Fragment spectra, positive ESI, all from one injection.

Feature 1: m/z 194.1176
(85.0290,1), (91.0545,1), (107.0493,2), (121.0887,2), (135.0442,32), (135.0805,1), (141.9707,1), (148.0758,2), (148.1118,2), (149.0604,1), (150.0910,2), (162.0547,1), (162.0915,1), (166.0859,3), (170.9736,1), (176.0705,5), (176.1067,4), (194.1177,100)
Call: Ion C11H16NO2+, likely [M+H]+ of C11H15NO2; structure open. Estimated probability 0.84. RT = 1.6 min.
Chance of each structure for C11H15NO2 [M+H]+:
2-phenyl-2-(propylamino)acetic acid, CCCNC(C(=O)O)c1ccccc1, p=0.13
2-phenyl-2-(trimethylazaniumyl)acetate, C[N+](C)(C)C(C(=O)[O-])c1ccccc1, p=0.07
other, p=0.80
Peak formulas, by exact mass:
91.0545 = C7H7+ (loss of C4H9NO2)
107.0493 = C7H7O+ (loss of C4H9NO)
135.0442 = C8H7O2+ (loss of C3H9N)
148.0758 = C9H10NO+ (loss of C2H6O)
148.1118 = C10H14N+ (loss of CH2O2)
150.0910 = C9H12NO+ (loss of C2H4O)
166.0859 = C9H12NO2+ (loss of C2H4)
176.1067 = C11H14NO+ (loss of H2O)
194.1177 = C11H16NO2+ (precursor)

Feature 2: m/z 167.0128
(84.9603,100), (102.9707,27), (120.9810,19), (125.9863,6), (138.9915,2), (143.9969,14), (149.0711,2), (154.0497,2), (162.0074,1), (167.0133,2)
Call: Reads as inorganic or metal-containing ion. Estimated probability 0.80. RT = 1.7 min

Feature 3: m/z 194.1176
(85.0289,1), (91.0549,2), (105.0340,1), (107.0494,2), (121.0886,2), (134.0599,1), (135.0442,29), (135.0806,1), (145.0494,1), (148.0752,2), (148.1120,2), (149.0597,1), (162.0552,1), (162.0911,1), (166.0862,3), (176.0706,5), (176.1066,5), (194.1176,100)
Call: Ion C11H16NO2+, likely [M+H]+ of C11H15NO2; structure open. Estimated probability 0.84. RT = 1.7 min.
Chance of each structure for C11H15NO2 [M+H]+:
2-phenyl-2-(propylamino)acetic acid, CCCNC(C(=O)O)c1ccccc1, p=0.14
2-phenyl-2-(trimethylazaniumyl)acetate, C[N+](C)(C)C(C(=O)[O-])c1ccccc1, p=0.07
other, p=0.79
Peak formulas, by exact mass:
91.0549 = C7H7+ (loss of C4H9NO2)
107.0494 = C7H7O+ (loss of C4H9NO)
135.0442 = C8H7O2+ (loss of C3H9N)
148.0752 = C9H10NO+ (loss of C2H6O)
148.1120 = C10H14N+ (loss of CH2O2)
166.0862 = C9H12NO2+ (loss of C2H4)
176.1066 = C11H14NO+ (loss of H2O)
194.1176 = C11H16NO2+ (precursor)

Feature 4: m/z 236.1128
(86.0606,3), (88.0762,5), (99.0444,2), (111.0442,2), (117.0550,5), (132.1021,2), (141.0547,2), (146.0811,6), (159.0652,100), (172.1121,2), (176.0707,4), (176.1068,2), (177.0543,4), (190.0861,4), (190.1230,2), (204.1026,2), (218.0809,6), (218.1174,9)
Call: Likely triacetin, CC(=O)OCC(COC(C)=O)OC(C)=O (C9H14O6, [M+NH4]+). Estimated probability 0.79. RT = 1.6 min.
Chance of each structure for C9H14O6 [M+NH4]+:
triacetin, CC(=O)OCC(COC(C)=O)OC(C)=O, p=0.79
1,1-diacetyloxypropan-2-yl acetate, CC(=O)OC(C)C(OC(C)=O)OC(C)=O, p=0.04
other, p=0.17
Peak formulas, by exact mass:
117.0550 = C5H9O3+ (loss of C4H9NO3)
159.0652 = C7H11O4+ (loss of C2H7NO2)

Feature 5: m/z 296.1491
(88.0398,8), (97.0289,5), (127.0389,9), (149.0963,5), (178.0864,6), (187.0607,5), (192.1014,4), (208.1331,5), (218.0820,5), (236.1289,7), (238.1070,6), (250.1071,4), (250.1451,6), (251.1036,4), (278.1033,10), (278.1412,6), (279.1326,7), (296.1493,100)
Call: The ion is C15H22NO5+. A better scan would help confirm this. Estimated probability 0.97. RT = 1.8 min.
Peak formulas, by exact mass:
88.0398 = C3H6NO2+
97.0289 = C5H5O2+ (loss of C10H17NO3)
127.0389 = C6H7O3+ (loss of C9H15NO2)
149.0963 = C10H13O+ (loss of C5H9NO4)
178.0864 = C10H12NO2+ (loss of C5H10O3)
187.0607 = C8H11O5+ (loss of C7H11N)
208.1331 = C12H18NO2+ (loss of C3H4O3)
218.0820 = C12H12NO3+ (loss of C3H10O2)
236.1289 = C13H18NO3+ (loss of C2H4O2)
250.1071 = C13H16NO4+ (loss of C2H6O)
250.1451 = C14H20NO3+ (loss of CH2O2)
296.1493 = C15H22NO5+ (precursor)

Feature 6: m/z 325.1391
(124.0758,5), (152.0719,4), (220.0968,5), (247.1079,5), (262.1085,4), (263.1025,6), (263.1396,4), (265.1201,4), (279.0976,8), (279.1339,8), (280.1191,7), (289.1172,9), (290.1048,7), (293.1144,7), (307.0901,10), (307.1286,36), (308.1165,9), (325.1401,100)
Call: Ion C15H21N2O6+, likely [M+H]+ of C15H20N2O6; structure open. RT = 1.7 min

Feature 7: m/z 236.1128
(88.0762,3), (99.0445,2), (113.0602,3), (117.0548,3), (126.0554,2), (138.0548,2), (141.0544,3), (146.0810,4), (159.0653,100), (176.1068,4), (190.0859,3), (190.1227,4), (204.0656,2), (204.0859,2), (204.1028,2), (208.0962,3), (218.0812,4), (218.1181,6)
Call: Likely triacetin, CC(=O)OCC(COC(C)=O)OC(C)=O (C9H14O6, [M+NH4]+). Estimated probability 0.79. RT = 1.5 min.
Chance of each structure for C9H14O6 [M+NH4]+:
triacetin, CC(=O)OCC(COC(C)=O)OC(C)=O, p=0.79
1,1-diacetyloxypropan-2-yl acetate, CC(=O)OC(C)C(OC(C)=O)OC(C)=O, p=0.04
other, p=0.17
Peak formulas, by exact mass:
159.0653 = C7H11O4+ (loss of C2H7NO2)

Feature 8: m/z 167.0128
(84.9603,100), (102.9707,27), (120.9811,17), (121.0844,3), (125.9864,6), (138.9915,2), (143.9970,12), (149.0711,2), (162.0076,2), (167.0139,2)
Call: Reads as inorganic or metal-containing ion. Estimated probability 0.80. RT = 1.3 min

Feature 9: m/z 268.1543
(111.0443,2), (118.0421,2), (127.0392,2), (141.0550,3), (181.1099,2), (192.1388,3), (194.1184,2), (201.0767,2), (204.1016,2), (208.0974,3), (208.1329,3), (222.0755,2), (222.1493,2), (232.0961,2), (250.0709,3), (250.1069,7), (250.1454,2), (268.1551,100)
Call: The ion is C14H22NO4+. Estimated probability 0.97. RT = 1.4 min.
Peak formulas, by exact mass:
111.0443 = C6H7O2+ (loss of C8H15NO2)
118.0421 = C8H6O+•
127.0392 = C6H7O3+ (loss of C8H15NO)
141.0550 = C7H9O3+ (loss of C7H13NO)
181.1099 = C10H15NO2+•
192.1388 = C12H18NO+ (loss of C2H4O3)
194.1184 = C11H16NO2+ (loss of C3H6O2)
204.1016 = C12H14NO2+ (loss of C2H8O2)
208.0974 = C11H14NO3+ (loss of C3H8O)
208.1329 = C12H18NO2+ (loss of C2H4O2)
222.1493 = C13H20NO2+ (loss of CH2O2)
250.1454 = C14H20NO3+ (loss of H2O)
268.1551 = C14H22NO4+ (precursor)

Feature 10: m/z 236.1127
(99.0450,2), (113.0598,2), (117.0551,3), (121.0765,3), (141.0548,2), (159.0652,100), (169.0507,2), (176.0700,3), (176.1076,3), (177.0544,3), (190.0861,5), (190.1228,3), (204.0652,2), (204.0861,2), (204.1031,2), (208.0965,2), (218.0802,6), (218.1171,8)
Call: Likely triacetin, CC(=O)OCC(COC(C)=O)OC(C)=O (C9H14O6, [M+NH4]+). Estimated probability 0.79. RT = 1.7 min.
Chance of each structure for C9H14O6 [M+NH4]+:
triacetin, CC(=O)OCC(COC(C)=O)OC(C)=O, p=0.79
1,1-diacetyloxypropan-2-yl acetate, CC(=O)OC(C)C(OC(C)=O)OC(C)=O, p=0.04
other, p=0.17
Peak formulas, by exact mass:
159.0652 = C7H11O4+ (loss of C2H7NO2)

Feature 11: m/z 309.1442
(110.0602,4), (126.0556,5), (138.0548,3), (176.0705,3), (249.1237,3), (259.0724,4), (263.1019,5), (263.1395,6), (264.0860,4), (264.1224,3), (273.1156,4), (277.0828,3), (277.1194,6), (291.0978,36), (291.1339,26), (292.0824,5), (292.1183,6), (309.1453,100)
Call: Ion formula probably C15H21N2O5+. RT = 1.7 min

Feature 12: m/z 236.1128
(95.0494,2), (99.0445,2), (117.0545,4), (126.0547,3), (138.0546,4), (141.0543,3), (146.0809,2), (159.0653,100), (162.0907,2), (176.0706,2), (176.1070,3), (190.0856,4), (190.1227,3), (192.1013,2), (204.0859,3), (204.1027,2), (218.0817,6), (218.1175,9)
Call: Likely triacetin, CC(=O)OCC(COC(C)=O)OC(C)=O (C9H14O6, [M+NH4]+). Estimated probability 0.79. RT = 1.3 min.
Chance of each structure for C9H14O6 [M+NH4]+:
triacetin, CC(=O)OCC(COC(C)=O)OC(C)=O, p=0.79
1,1-diacetyloxypropan-2-yl acetate, CC(=O)OC(C)C(OC(C)=O)OC(C)=O, p=0.04
other, p=0.17
Peak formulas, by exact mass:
117.0545 = C5H9O3+ (loss of C4H9NO3)
159.0653 = C7H11O4+ (loss of C2H7NO2)

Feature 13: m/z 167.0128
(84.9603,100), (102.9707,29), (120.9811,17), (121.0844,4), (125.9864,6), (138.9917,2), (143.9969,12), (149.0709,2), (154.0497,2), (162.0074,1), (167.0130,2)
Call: Reads as inorganic or metal-containing ion. Estimated probability 0.80. RT = 1.6 min

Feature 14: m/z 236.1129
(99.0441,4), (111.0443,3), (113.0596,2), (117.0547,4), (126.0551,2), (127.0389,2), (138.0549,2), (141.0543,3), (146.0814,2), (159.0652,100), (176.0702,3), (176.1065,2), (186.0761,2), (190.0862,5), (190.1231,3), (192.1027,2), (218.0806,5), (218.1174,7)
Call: Likely triacetin, CC(=O)OCC(COC(C)=O)OC(C)=O (C9H14O6, [M+NH4]+). Estimated probability 0.79. RT = 1.4 min.
Chance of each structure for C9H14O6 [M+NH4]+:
triacetin, CC(=O)OCC(COC(C)=O)OC(C)=O, p=0.79
1,1-diacetyloxypropan-2-yl acetate, CC(=O)OC(C)C(OC(C)=O)OC(C)=O, p=0.04
other, p=0.17
Peak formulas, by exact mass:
117.0547 = C5H9O3+ (loss of C4H9NO3)
159.0652 = C7H11O4+ (loss of C2H7NO2)

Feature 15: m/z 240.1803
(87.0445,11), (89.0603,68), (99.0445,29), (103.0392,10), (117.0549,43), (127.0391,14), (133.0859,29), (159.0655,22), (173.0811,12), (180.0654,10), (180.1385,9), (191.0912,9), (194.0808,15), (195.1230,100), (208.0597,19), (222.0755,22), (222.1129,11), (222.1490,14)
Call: Ion C10H26NO5+, likely [M+NH4]+ of C10H22O5; structure open. A better scan would help confirm this. Estimated probability 0.85. RT = 1.6 min.
Peak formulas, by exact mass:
87.0445 = C4H7O2+ (loss of C6H19NO3)
89.0603 = C4H9O2+ (loss of C6H17NO3)
99.0445 = C5H7O2+ (loss of C5H19NO3)
103.0392 = C4H7O3+ (loss of C6H19NO2)
117.0549 = C5H9O3+ (loss of C5H17NO2)
195.1230 = C8H19O5+ (loss of C2H7N)

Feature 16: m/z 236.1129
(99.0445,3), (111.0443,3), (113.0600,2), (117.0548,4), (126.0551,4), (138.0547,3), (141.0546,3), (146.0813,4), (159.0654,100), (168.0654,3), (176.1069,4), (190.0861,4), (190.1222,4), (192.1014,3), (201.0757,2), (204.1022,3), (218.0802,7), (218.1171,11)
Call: Likely triacetin, CC(=O)OCC(COC(C)=O)OC(C)=O (C9H14O6, [M+NH4]+). Estimated probability 0.78. RT = 1.2 min.
Chance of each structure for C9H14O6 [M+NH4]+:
triacetin, CC(=O)OCC(COC(C)=O)OC(C)=O, p=0.78
1,1-diacetyloxypropan-2-yl acetate, CC(=O)OC(C)C(OC(C)=O)OC(C)=O, p=0.04
other, p=0.18
Peak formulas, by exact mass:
117.0548 = C5H9O3+ (loss of C4H9NO3)
159.0654 = C7H11O4+ (loss of C2H7NO2)

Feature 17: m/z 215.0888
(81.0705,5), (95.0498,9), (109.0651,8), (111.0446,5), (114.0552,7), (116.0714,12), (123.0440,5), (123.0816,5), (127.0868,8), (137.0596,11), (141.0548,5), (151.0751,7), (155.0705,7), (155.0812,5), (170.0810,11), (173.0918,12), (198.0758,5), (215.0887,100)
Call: Ion C8H16NaO5+, likely [M+Na]+ of C8H16O5; structure open. RT = 1.3 min

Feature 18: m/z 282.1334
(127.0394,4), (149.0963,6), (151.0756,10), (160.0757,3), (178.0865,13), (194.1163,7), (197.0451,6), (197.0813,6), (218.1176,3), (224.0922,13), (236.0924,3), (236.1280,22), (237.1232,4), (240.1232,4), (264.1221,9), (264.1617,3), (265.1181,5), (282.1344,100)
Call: Tentatively CC(=O)CC(C)NC(Cc1ccc(O)c(O)c1)C(=O)O or a related isomer (C14H19NO5, [M+H]+). Estimated probability 0.67. RT = 1.6 min.
Peak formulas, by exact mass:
127.0394 = C6H7O3+ (loss of C8H13NO2)
149.0963 = C10H13O+ (loss of C4H7NO4)
151.0756 = C9H11O2+ (loss of C5H9NO3)
160.0757 = C10H10NO+ (loss of C4H10O4)
178.0865 = C10H12NO2+ (loss of C4H8O3)
197.0451 = C9H9O5+ (loss of C5H11N)
197.0813 = C10H13O4+ (loss of C4H7NO)
218.1176 = C13H16NO2+ (loss of CH2O2 + H2O)
224.0922 = C11H14NO4+ (loss of C3H6O)
236.0924 = C12H14NO4+ (loss of C2H6O)
236.1280 = C13H18NO3+ (loss of CH2O2)
240.1232 = C12H18NO4+ (loss of C2H2O)
282.1344 = C14H20NO5+ (precursor)

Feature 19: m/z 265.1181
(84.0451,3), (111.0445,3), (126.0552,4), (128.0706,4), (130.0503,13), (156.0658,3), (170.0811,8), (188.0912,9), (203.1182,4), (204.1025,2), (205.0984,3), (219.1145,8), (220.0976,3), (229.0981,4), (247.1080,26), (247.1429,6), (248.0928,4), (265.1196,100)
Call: Ion C13H17N2O4+, likely [M+H]+ of C13H16N2O4; structure open. Estimated probability 0.76. RT = 1.7 min.
Peak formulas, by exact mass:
84.0451 = C4H6NO+ (loss of C9H11NO3)
111.0445 = C6H7O2+ (loss of C7H10N2O2)
126.0552 = C6H8NO2+ (loss of C7H9NO2)
128.0706 = C6H10NO2+ (loss of C7H7NO2)
130.0503 = C5H8NO3+ (loss of C8H9NO)
156.0658 = C7H10NO3+ (loss of C6H7NO)
170.0811 = C8H12NO3+ (loss of C5H5NO)
203.1182 = C12H15N2O+ (loss of CH2O3)
204.1025 = C12H14NO2+ (loss of CH3NO2)
205.0984 = C11H13N2O2+ (loss of C2H4O2)
220.0976 = C12H14NO3+ (loss of CH3NO)
229.0981 = C13H13N2O2+ (loss of 2 H2O)
247.1080 = C13H15N2O3+ (loss of H2O)
248.0928 = C13H14NO4+ (loss of NH3)
265.1196 = C13H17N2O4+ (precursor)

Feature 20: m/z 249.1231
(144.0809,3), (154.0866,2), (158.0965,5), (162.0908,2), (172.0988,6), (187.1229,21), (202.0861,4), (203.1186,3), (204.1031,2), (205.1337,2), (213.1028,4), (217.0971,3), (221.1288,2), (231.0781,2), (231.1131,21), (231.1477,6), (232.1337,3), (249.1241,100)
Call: Ion C13H17N2O3+, likely [M+H]+ of C13H16N2O3; structure open. Estimated probability 0.89. RT = 1.8 min.
Peak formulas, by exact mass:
144.0809 = C10H10N+ (loss of C3H7NO3)
154.0866 = C8H12NO2+ (loss of C5H5NO)
158.0965 = C11H12N+ (loss of C2H5NO3)
162.0908 = C10H12NO+ (loss of C3H5NO2)
187.1229 = C12H15N2+ (loss of CH2O3)
202.0861 = C12H12NO2+ (loss of CH5NO)
203.1186 = C12H15N2O+ (loss of CH2O2)
204.1031 = C12H14NO2+ (loss of CH3NO)
205.1337 = C12H17N2O+ (loss of CO2)
213.1028 = C13H13N2O+ (loss of 2 H2O)
217.0971 = C12H13N2O2+ (loss of CH4O)
221.1288 = C12H17N2O2+ (loss of CO)
231.1131 = C13H15N2O2+ (loss of H2O)
249.1241 = C13H17N2O3+ (precursor)

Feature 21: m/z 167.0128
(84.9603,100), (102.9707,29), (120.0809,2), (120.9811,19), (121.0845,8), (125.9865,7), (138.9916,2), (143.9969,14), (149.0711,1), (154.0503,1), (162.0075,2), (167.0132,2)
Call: Reads as inorganic or metal-containing ion. Estimated probability 0.80. RT = 1.5 min

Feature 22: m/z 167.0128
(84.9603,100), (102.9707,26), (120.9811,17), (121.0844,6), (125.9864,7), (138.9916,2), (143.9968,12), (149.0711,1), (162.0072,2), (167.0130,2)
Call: Reads as inorganic or metal-containing ion. Estimated probability 0.80. RT = 1.4 min

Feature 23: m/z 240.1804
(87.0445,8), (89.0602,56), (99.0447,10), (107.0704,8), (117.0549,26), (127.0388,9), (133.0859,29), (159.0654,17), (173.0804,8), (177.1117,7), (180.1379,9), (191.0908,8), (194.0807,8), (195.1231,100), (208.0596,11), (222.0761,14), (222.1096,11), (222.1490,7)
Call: Ion C10H26NO5+, likely [M+NH4]+ of C10H22O5; structure open. Class: Organooxygen compounds. Estimated probability 0.87. RT = 1.7 min.
Chance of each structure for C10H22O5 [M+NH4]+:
3,6,9,12-Tetraoxatetradecan-1-ol, CCOCCOCCOCCOCCO, p=0.43
other, p=0.57
Peak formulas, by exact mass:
87.0445 = C4H7O2+ (loss of C6H19NO3)
89.0602 = C4H9O2+ (loss of C6H17NO3)
99.0447 = C5H7O2+ (loss of C5H19NO3)
107.0704 = C4H11O3+ (loss of C6H15NO2)
117.0549 = C5H9O3+ (loss of C5H17NO2)
177.1117 = C8H17O4+ (loss of C2H9NO)
195.1231 = C8H19O5+ (loss of C2H7N)

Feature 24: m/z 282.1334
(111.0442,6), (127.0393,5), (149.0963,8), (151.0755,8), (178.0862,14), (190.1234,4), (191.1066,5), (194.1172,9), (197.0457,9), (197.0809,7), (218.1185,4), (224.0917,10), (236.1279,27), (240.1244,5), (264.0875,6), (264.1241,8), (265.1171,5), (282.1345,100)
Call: Tentatively CC(=O)CC(C)NC(Cc1ccc(O)c(O)c1)C(=O)O or a related isomer (C14H19NO5, [M+H]+). Estimated probability 0.67. RT = 1.5 min.
Peak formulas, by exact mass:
111.0442 = C6H7O2+ (loss of C8H13NO3)
127.0393 = C6H7O3+ (loss of C8H13NO2)
149.0963 = C10H13O+ (loss of C4H7NO4)
151.0755 = C9H11O2+ (loss of C5H9NO3)
178.0862 = C10H12NO2+ (loss of C4H8O3)
190.1234 = C12H16NO+ (loss of C2H4O4)
191.1066 = C12H15O2+ (loss of C2H5NO3)
194.1172 = C11H16NO2+ (loss of C3H4O3)
197.0457 = C9H9O5+ (loss of C5H11N)
197.0809 = C10H13O4+ (loss of C4H7NO)
218.1185 = C13H16NO2+ (loss of CH2O2 + H2O)
224.0917 = C11H14NO4+ (loss of C3H6O)
236.1279 = C13H18NO3+ (loss of CH2O2)
240.1244 = C12H18NO4+ (loss of C2H2O)
264.1241 = C14H18NO4+ (loss of H2O)
282.1345 = C14H20NO5+ (precursor)

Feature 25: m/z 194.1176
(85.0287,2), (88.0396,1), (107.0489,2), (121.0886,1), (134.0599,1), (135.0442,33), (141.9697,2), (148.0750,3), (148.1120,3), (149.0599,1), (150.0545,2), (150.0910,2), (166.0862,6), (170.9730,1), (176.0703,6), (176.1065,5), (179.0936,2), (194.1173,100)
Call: Ion C11H16NO2+, likely [M+H]+ of C11H15NO2; structure open. Estimated probability 0.84. RT = 1.3 min.
Chance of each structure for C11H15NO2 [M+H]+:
2-phenyl-2-(propylamino)acetic acid, CCCNC(C(=O)O)c1ccccc1, p=0.13
2-phenyl-2-(trimethylazaniumyl)acetate, C[N+](C)(C)C(C(=O)[O-])c1ccccc1, p=0.07
other, p=0.80
Peak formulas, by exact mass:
85.0287 = C4H5O2+ (loss of C7H11N)
107.0489 = C7H7O+ (loss of C4H9NO)
134.0599 = C8H8NO+ (loss of C3H8O)
135.0442 = C8H7O2+ (loss of C3H9N)
148.1120 = C10H14N+ (loss of CH2O2)
149.0599 = C9H9O2+ (loss of C2H7N)
150.0545 = C8H8NO2+ (loss of C3H8)
150.0910 = C9H12NO+ (loss of C2H4O)
166.0862 = C9H12NO2+ (loss of C2H4)
176.1065 = C11H14NO+ (loss of H2O)
194.1173 = C11H16NO2+ (precursor)

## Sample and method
MS platform: Q Exactive
Study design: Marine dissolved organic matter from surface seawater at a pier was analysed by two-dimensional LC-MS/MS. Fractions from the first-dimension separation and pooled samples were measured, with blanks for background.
Sample metadata: method: acidic mobile phase; run type: pooled QC
Study: 2D-DOM I
MassIVE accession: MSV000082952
